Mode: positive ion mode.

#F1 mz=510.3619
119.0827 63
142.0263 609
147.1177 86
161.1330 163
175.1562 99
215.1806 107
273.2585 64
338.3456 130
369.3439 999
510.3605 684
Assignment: Neutral losses: C2H8NO4P to 369.3439. By mass alone: 161.1330 C12H17+, 147.1177 C11H15+. Eluted at 3.5 min.

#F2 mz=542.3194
104.1057 29
146.9805 39
223.0547 15
271.2036 23
279.1114 18
337.2689 51
439.2205 21
483.2462 641 C23H41NaO7P+ (loss of C3H9N)
486.1412 33
542.3186 999 C26H50NNaO7P+ precursor
Assignment: Likely formula C26H50NO7P ([M+Na]+, ion C26H50NNaO7P+). Eluted at 1.5 min.

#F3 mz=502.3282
203.1785 65 C15H23+
269.2256 50 C20H29+
287.2362 58 C20H31O+
291.2334 53 C19H31O2+
330.2781 94 C22H36NO+
359.2083 123
361.2727 999 C23H37O3+
443.2520 46
484.2841 384
485.3456 237
Assignment: Tentatively the lipid LPC 18:2 (C26H50NO7P, [M+H-H2O]+). This ion alone may not settle the call. Eluted at 1.4 min.

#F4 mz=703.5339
184.0736 473 C5H15NO4P+
383.2513 25
506.3625 33 C26H53NO6P+
507.3635 28
583.2156 27
644.3725 31
661.3054 24
667.5244 197
686.4892 29
703.5350 999 C38H76N2O7P+ precursor
Assignment: Ion formula probably C38H76N2O7P+. A better scan would help confirm this. Eluted at 3.2 min.

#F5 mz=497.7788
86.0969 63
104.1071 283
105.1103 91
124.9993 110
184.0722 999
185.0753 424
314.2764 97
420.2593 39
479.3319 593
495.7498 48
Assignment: By mass alone: 104.1071 C5H14NO+, 86.0969 C5H12N+. Possible markers: 104.1071 (choline). Eluted at 1.6 min.

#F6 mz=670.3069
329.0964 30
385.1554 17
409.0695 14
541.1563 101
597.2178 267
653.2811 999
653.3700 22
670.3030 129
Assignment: Candidate ion formulas, none certain: C36H45N3NaO8+ 0.12; C36H43F3N3O6+ 0.11. Neutral losses: NH3 to 653.2811. Eluted at 3.8 min.

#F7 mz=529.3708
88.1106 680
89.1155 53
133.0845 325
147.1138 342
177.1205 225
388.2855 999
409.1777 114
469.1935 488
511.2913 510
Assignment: Ion formula probably C29H53O8+. This ion alone may not settle the call. Eluted at 1.5 min.

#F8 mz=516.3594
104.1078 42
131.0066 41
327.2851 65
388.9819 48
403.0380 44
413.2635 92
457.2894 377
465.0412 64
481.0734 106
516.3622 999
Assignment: Neutral losses: C3H9N to 457.2894. By mass alone: 104.1078 C5H14NO+. Eluted at 1.9 min.

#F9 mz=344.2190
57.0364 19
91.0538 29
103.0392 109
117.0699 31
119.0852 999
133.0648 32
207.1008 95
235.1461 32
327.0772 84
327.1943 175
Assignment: Candidate ion formulas, none certain: C21H30NO3+ 0.58; C19H31NNaO3+ 0.14. If C21H30NO3+: main product ions: 327.1943 C21H27O3+, 207.1008 C12H15O3+, 119.0852 C9H11+, 103.0392 C4H7O3+. Neutral losses: NH3 to 327.1943. Eluted at 1.6 min.

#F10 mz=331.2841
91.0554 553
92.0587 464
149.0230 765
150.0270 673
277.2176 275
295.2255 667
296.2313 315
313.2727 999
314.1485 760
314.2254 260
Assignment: By mass alone: 91.0554 C7H7+. Possible markers: 91.0554 (benzyl or tropylium). Eluted at 2.8 min.

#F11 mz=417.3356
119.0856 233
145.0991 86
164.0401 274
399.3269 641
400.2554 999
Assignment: Ion formula probably C27H45O3+. A better scan would help confirm this. Eluted at 3.3 min.

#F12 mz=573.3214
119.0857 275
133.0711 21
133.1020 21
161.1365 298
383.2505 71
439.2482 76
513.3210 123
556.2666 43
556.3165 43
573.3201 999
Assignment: By mass alone: 133.1020 C10H13+, 119.0857 C9H11+. Eluted at 3.2 min.

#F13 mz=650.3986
104.1100 25
184.0751 294 C12H10NO+
305.2498 15 C20H33O2+
459.2521 14 C23H40O7P+
496.3441 31 C31H46NO4+
518.3082 54 C22H49NO10P+
518.3262 40 C26H49NO7P+
615.1290 16
633.4504 25
650.4006 999 C32H61NO10P+ precursor
Assignment: Ion formula probably C32H61NO10P+. Likely class: Glycerophospholipids. Eluted at 1.6 min.

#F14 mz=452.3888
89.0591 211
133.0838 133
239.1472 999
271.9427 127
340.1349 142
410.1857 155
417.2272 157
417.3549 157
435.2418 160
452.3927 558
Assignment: Neutral losses: H2O + NH3 to 417.3549. By mass alone: 89.0591 C4H9O2+. Possible markers: 89.0591 (polyethylene glycol unit). Eluted at 3.1 min.

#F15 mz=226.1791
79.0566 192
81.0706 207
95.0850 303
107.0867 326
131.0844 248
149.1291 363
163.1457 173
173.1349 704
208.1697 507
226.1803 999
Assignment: Likely formula C13H23NO2 ([M+H]+, ion C13H24NO2+). Eluted at 3.1 min.

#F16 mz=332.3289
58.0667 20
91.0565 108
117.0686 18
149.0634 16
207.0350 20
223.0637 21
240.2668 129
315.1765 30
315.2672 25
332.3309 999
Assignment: The ion is C23H42N+. A better scan would help confirm this. Eluted at 1.6 min.

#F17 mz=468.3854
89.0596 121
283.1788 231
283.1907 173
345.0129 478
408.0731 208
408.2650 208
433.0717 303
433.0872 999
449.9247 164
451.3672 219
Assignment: Ion formula probably C24H54NO7+. A better scan would help confirm this. Eluted at 3.7 min.

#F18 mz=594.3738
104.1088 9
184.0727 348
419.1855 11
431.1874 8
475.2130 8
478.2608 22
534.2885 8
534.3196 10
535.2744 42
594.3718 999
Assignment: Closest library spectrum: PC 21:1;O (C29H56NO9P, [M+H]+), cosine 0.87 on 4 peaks; too weak to name it. Eluted at 1.8 min.

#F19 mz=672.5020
227.1302 279 C15H17NO+•
381.2217 83
399.2346 400
467.3710 211 C28H51O5+
483.3666 393 C28H51O6+
547.0342 71
637.4389 61
637.4596 352
637.4893 219 C37H67NO7+•
672.5071 999 C37H70NO9+ precursor
Assignment: The ion is C37H70NO9+. Eluted at 3.6 min.

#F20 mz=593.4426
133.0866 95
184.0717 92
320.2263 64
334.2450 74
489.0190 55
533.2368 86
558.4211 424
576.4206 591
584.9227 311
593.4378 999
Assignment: Neutral losses: NH3 to 576.4206. By mass alone: 133.0866 C6H13O3+. Possible markers: 133.0866 (polyethylene glycol unit). Eluted at 3.7 min.

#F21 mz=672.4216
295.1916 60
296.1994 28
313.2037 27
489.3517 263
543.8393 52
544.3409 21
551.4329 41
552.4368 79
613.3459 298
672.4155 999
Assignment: Candidate ion formulas, none certain: C33H64NNaO9P+ 0.12. Eluted at 2.2 min.

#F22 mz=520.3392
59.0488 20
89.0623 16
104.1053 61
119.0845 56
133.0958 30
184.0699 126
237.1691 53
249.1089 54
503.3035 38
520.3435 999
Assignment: Ion formula probably C26H51NO7P+. Eluted at 3.3 min.

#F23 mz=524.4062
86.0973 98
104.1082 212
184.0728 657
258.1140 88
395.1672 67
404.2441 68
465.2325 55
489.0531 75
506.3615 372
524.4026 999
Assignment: By mass alone: 104.1082 C5H14NO+, 86.0973 C5H12N+. Possible markers: 104.1082 (choline). Eluted at 3.3 min.

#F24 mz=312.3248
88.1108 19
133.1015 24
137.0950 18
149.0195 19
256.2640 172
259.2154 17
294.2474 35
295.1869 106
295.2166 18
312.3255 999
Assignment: Likely formula C20H41NO ([M+H]+, ion C20H42NO+). Eluted at 3.8 min.

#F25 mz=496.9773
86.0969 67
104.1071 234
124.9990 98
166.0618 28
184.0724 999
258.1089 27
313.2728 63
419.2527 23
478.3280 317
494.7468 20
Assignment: By mass alone: 104.1071 C5H14NO+, 86.0969 C5H12N+. Possible markers: 104.1071 (choline). Eluted at 1.6 min.

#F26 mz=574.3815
146.9862 50
369.3329 159
400.9858 124
463.0069 156
471.2778 90
479.0210 45
515.3121 565 C25H49NaO7P+ (loss of C3H9N)
539.0812 48
574.3813 999 C28H58NNaO7P+ precursor
Assignment: Likely formula C28H58NO7P ([M+Na]+, ion C28H58NNaO7P+). A better scan would help confirm this. Eluted at 3.3 min.

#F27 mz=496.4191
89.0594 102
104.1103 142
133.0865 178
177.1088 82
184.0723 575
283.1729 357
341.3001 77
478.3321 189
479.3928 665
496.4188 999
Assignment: By mass alone: 133.0865 C6H13O3+, 89.0594 C4H9O2+. Possible markers: 133.0865 (polyethylene glycol unit), 89.0594 (polyethylene glycol unit). Eluted at 2.7 min.

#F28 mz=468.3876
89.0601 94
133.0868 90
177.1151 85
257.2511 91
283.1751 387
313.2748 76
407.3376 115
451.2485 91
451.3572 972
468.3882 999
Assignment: The ion is C24H54NO7+. A better scan would help confirm this. Eluted at 1.8 min.

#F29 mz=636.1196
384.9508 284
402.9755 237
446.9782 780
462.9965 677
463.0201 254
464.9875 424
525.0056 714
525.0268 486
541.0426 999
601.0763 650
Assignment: Unknown. Eluted at 3.4 min.

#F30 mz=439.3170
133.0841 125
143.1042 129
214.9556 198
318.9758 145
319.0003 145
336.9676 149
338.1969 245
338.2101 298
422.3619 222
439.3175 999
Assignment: Ion formula probably C27H44NaO3+. This ion alone may not settle the call. Eluted at 3.3 min.

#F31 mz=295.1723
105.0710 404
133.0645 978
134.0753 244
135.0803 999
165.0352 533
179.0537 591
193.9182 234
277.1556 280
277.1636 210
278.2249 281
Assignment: Candidate ion formulas, none certain: C17H27O2S+ 0.20. Neutral losses: H2O to 277.1636. By mass alone: 105.0710 C8H9+. Eluted at 3.9 min.

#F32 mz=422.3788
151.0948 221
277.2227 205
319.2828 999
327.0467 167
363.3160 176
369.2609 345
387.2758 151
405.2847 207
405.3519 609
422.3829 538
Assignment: No confident match or formula. Eluted at 2.9 min.

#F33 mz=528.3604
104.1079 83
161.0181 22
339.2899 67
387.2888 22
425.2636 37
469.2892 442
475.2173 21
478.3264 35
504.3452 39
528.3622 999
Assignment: Neutral losses: C3H9N to 469.2892. By mass alone: 104.1079 C5H14NO+. Possible markers: 104.1079 (choline). Eluted at 1.8 min.

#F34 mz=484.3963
88.1127 835 C5H14N+
119.0830 69
135.0897 33
184.0771 57
375.2993 109
411.2706 86
484.4016 999 C28H54NO5+ precursor
Assignment: Ion formula probably C28H54NO5+. A better scan would help confirm this. Eluted at 1.6 min.

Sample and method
Run type: pooled QC
Dataset: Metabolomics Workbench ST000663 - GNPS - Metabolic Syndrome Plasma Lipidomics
